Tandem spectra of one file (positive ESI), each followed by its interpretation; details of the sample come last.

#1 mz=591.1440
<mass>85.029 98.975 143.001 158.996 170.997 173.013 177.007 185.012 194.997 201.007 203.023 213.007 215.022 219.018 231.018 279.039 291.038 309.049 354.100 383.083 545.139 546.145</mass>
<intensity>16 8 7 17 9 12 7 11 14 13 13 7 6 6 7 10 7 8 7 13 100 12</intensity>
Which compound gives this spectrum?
Losses from the precursor: CH2O2 to 545.139. Fragments with one fitting formula: 85.029 C4H5O2+. Elutes at 17 s.

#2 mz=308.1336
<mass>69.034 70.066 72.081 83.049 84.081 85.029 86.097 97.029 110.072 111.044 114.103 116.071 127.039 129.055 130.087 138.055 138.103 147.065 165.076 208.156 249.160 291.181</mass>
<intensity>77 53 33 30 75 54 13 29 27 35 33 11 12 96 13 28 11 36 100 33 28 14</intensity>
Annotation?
Ion formula probably C12H22NO8+. Confidence 0.77. Elutes at 25 s.
Assigned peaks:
  69.034 = C4H5O+
  83.049 = C5H7O+
  85.029 = C4H5O2+
  97.029 = C5H5O2+
  111.044 = C6H7O2+
  127.039 = C6H7O3+
  129.055 = C6H9O3+
  147.065 = C6H11O4+
  165.076 = C6H13O5+

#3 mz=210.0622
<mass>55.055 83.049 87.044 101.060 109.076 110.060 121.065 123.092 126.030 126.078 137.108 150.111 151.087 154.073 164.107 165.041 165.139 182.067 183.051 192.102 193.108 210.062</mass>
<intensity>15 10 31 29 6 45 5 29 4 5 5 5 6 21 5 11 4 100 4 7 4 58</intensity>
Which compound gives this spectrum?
C7H8N5O3+; most likely C7H7N5O3 as [M+H]+. No structure assigned. Confidence 0.88. Elutes at 29 s.
Assigned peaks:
  55.055 = C4H7+
  87.044 = C4H7O2+
  126.030 = C4H4N3O2+ (C3H4N2O lost)
  154.073 = C5H8N5O+ (C2O2 lost)
  165.041 = C6H5N4O2+ (CH3NO lost)
  182.067 = C6H8N5O2+ (CO lost)
  210.062 = C7H8N5O3+ (precursor)
Structure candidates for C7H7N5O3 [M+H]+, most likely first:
  2-amino-8-methyl-3,5-dihydropteridine-4,6,7-trione, Cn1c(=O)c(=O)[nH]c2c(=O)[nH]c(N)nc21, p=19%
  2-amino-3-methyl-5,8-dihydropteridine-4,6,7-trione, Cn1c(N)nc2[nH]c(=O)c(=O)[nH]c2c1=O, p=8%
  Taylorflavin A, Cn1nc2[nH]c(=O)n(C)c(=O)c2nc1=O, p=3%
  not listed, p=70%

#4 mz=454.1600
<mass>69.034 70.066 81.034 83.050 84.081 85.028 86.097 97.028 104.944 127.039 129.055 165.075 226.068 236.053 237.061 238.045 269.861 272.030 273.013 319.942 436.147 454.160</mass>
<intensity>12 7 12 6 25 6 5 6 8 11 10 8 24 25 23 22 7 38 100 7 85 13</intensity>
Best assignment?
Fragments with one fitting formula: 129.055 C6H9O3+, 127.039 C6H7O3+, 86.097 C5H12N+, 85.028 C4H5O2+, 84.081 C5H10N+, 83.050 C5H7O+, 81.034 C5H5O+, 70.066 C4H8N+, 69.034 C4H5O+. Commonly read as 84.081 (lysine or pipecolate immonium), though other structures fit. Elutes at 30 s.

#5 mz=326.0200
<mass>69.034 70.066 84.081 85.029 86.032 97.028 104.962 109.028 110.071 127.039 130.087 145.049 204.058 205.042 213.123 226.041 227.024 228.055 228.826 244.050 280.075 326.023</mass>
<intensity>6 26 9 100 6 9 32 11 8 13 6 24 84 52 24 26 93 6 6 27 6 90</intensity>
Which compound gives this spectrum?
Fragments with one fitting formula: 110.071 C5H8N3+, 109.028 C6H5O2+, 97.028 C5H5O2+, 85.029 C4H5O2+, 84.081 C5H10N+, 70.066 C4H8N+, 69.034 C4H5O+. Commonly read as 70.066 (proline immonium), though other structures fit. Elutes at 35 s.

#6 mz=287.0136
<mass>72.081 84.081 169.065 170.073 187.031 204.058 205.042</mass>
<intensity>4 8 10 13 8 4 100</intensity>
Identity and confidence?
Formula candidates: C12H12ClO4S+ (score 0.12, explains 53%). Fragments with one fitting formula: 84.081 C5H10N+. Elutes at 36 s.

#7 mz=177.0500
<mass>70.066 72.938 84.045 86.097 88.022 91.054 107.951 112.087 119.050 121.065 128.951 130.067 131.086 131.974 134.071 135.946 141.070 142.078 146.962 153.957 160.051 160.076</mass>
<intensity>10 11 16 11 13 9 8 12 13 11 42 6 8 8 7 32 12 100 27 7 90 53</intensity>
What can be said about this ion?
Fragments with one fitting formula: 91.054 C7H7+. Elutes at 38 s.

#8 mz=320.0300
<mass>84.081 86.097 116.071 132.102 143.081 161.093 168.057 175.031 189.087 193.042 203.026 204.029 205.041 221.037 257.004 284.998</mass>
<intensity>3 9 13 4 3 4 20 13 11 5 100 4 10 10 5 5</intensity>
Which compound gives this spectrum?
Fragments with one fitting formula: 116.071 C5H10NO2+, 86.097 C5H12N+. Elutes at 41 s.

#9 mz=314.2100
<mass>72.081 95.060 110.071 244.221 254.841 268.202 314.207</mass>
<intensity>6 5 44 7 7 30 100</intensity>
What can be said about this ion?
Fragments with one fitting formula: 110.071 C5H8N3+, 95.060 C5H7N2+, 72.081 C4H10N+. Commonly read as 110.071 (histidine immonium), though other structures fit. Elutes at 61 s.

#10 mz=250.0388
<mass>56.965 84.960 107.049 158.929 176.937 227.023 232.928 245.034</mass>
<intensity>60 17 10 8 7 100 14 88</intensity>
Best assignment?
Probably not a sample metabolite as such: calcium adduct ion, CaC7H15N2O3Cl+. Confidence 0.58. Elutes at 91 s.

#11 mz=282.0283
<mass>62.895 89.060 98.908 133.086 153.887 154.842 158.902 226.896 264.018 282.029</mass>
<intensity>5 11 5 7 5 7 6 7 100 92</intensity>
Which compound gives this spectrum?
Formula candidates: C8H14NO6P2+ (score 0.14, explains 52%); C8H12NO8S+ (score 0.09, explains 44%). Losses from the precursor: H2O to 264.018. Fragments with one fitting formula: 89.060 C4H9O2+. Elutes at 100 s.

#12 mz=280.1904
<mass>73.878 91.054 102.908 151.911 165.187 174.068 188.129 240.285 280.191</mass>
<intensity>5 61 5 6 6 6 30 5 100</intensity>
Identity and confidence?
C16H26NO3+; most likely C16H25NO3 as [M+H]+. No structure assigned. Confidence 0.88. Elutes at 110 s.
Assigned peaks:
  91.054 = C7H7+
  188.129 = C9H18NO3+ (C7H8 lost)
  280.191 = C16H26NO3+ (precursor)

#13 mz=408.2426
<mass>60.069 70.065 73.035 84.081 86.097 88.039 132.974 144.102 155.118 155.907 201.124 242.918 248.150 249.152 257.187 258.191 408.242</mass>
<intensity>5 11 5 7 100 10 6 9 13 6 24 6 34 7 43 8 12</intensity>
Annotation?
Fragments with one fitting formula: 155.118 C8H15N2O+, 144.102 C7H14NO2+, 88.039 C3H6NO2+, 86.097 C5H12N+, 84.081 C5H10N+, 70.065 C4H8N+. Commonly read as 86.097 (leucine or isoleucine immonium), though other structures fit. Elutes at 130 s.

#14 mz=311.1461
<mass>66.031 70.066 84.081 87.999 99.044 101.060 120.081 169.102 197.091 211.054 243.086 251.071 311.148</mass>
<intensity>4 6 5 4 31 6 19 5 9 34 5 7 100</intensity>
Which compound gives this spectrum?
Fragments with one fitting formula: 169.102 C13H13+, 101.060 C5H9O2+, 99.044 C5H7O2+, 84.081 C5H10N+, 70.066 C4H8N+. Commonly read as 70.066 (proline immonium), though other structures fit. Elutes at 134 s.

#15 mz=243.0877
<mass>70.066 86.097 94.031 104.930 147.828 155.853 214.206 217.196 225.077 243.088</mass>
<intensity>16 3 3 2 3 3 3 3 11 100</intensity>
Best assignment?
Formula candidates: C12H11N4O2+ (score 0.31, explains 39%). Losses from the precursor: H2O to 225.077. Fragments with one fitting formula: 86.097 C5H12N+. Commonly read as 86.097 (leucine or isoleucine immonium), though other structures fit. Elutes at 134 s.

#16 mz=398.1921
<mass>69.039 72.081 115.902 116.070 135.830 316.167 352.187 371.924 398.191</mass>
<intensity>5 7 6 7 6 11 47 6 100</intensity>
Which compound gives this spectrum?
Formula candidates: C18H28N3O7+ (score 0.75, explains 61%). Top candidate: [M+H]+ of C18H27N3O7. Under C18H28N3O7+: fragment formulas: 352.187 C17H26N3O5+, 316.167 C17H22N3O3+, 116.070 C5H10NO2+, 72.081 C4H10N+. Losses from the precursor: CH2O2 to 352.187. Elutes at 134 s.

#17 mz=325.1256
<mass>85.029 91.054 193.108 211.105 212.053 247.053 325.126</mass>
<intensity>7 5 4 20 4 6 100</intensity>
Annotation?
Ion formula probably C14H22NaO7+. This ion alone may not settle the call. Elutes at 139 s.

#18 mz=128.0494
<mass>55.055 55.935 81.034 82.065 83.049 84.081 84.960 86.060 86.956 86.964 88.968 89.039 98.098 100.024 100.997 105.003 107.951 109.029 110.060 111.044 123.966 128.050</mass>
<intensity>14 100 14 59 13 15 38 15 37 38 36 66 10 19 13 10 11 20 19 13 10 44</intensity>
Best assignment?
Ion formula probably C9H6N+. This ion alone may not settle the call. Elutes at 145 s.

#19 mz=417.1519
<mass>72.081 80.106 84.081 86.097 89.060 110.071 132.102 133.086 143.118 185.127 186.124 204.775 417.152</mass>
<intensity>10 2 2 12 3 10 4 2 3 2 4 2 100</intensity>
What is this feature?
Formula candidates: C18H21N6O6+ (score 0.36, explains 88%). Fragments with one fitting formula: 110.071 C5H8N3+, 89.060 C4H9O2+, 86.097 C5H12N+, 84.081 C5H10N+, 72.081 C4H10N+. Commonly read as 110.071 (histidine immonium), 89.060 (polyethylene glycol unit), 86.097 (leucine or isoleucine immonium), though other structures fit. Elutes at 146 s.

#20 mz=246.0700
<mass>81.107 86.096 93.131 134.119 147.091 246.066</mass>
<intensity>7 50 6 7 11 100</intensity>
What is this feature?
Formula candidates: C12H12N3OS+ (score 0.16, explains 39%). Elutes at 146 s.

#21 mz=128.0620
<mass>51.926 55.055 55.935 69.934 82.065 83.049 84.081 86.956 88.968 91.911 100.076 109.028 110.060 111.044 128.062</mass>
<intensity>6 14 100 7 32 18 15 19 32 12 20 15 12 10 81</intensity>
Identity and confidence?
No annotation. Elutes at 147 s.

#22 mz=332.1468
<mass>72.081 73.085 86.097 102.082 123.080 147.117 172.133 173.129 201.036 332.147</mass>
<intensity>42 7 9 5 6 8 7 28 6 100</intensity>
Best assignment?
C16H23NNaO5+; most likely C16H23NO5 as [M+Na]+. No structure assigned. This ion alone may not settle the call. Confidence 0.73. Elutes at 151 s.
Assigned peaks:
  72.081 = C4H10N+
  86.097 = C5H12N+
  123.080 = C8H11O+
  147.117 = C11H15+
  172.133 = C9H18NO2+
  332.147 = C16H23NNaO5+ (precursor)

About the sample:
Species: Rattus norvegicus
Acquired on: Q Exactive
Preparation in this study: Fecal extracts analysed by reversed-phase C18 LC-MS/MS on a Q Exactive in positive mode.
Material: feces
Setting: chronic disruption of rhythms
Treatment: prebiotic diet
Title: ONR Primary - Rat - fecal
Accession: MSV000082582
